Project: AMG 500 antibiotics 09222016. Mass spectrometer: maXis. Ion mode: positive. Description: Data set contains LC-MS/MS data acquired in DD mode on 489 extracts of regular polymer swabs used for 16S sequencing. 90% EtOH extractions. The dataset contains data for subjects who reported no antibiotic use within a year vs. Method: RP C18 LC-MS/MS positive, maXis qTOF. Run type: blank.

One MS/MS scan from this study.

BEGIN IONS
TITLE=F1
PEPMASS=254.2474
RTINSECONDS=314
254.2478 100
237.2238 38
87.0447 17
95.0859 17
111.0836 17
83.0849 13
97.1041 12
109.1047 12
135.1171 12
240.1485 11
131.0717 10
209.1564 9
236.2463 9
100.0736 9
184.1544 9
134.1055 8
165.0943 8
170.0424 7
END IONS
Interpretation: C16H32NO+; most likely C16H31NO as [M+H]+. No structure assigned.
